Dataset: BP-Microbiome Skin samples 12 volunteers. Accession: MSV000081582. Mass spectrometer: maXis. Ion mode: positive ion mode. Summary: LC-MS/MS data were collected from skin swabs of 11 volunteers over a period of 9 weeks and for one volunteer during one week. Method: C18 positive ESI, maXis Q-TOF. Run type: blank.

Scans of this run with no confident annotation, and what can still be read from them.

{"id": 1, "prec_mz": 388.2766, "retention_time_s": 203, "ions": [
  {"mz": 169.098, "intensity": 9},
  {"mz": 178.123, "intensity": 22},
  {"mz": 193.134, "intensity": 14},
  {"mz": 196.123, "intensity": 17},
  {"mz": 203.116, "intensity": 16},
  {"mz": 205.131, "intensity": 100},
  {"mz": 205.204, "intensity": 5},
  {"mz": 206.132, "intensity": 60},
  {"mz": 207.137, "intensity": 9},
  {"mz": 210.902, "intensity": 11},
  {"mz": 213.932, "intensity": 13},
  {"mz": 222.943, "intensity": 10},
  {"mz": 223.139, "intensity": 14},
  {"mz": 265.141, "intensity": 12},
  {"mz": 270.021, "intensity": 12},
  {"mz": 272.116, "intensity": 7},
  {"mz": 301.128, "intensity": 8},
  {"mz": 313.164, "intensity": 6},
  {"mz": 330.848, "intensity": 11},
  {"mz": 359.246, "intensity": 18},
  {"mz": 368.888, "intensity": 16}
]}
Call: Ion formula probably C20H36N4NaO2+. The selected precursor is its M+1 isotope peak.

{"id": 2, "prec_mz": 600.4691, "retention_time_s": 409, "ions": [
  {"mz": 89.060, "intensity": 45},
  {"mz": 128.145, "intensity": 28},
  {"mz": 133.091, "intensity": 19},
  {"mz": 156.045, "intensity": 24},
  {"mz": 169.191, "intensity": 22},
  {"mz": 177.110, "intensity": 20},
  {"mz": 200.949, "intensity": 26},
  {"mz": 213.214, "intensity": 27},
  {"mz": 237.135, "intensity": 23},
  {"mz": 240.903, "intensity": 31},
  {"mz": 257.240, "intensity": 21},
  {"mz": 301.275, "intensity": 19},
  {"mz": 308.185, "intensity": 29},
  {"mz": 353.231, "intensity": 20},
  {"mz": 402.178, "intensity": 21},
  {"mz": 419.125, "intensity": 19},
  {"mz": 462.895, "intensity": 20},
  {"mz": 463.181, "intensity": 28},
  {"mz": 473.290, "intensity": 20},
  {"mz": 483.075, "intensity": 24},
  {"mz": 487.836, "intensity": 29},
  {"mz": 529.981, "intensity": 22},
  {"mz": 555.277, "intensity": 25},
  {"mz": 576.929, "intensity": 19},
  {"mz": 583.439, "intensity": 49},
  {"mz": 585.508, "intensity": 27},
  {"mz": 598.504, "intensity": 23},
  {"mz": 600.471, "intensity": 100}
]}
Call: Ion formula probably C30H66NO10+. Some main peaks are unassigned, so the spectrum may be mixed.

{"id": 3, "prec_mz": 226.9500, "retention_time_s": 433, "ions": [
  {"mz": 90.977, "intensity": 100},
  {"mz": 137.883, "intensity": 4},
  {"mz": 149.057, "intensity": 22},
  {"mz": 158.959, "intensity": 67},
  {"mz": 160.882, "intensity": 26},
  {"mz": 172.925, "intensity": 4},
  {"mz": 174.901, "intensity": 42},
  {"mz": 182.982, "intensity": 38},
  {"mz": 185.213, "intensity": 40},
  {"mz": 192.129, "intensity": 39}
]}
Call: Likely inorganic or metal-containing ion. A better scan would help confirm this. Estimated probability 0.76.

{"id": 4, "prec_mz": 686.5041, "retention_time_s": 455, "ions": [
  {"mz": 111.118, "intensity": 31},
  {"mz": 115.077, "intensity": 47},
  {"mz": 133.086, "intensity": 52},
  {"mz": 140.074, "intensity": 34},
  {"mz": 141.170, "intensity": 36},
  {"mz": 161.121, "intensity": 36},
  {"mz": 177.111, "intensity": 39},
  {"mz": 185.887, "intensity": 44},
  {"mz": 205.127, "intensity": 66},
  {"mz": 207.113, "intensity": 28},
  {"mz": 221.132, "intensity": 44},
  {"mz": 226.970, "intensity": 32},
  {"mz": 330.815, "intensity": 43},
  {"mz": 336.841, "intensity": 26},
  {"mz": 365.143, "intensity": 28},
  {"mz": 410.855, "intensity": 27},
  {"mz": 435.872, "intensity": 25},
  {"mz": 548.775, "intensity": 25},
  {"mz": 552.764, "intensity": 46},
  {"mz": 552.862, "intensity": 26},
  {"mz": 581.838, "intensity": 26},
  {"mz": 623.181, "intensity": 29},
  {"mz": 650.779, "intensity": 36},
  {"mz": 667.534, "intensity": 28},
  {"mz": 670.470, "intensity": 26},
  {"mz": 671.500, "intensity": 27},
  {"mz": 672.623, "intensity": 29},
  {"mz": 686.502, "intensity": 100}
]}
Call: Ion formula probably C34H72NO12+. This spectrum alone may not be enough to confirm it. Some main peaks are unassigned, so the spectrum may be mixed.

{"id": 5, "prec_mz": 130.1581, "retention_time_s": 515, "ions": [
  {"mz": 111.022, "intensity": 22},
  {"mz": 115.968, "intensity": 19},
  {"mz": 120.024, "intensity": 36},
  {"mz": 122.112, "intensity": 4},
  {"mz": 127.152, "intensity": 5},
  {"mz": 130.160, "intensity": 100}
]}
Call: Ion formula probably C8H20N+.
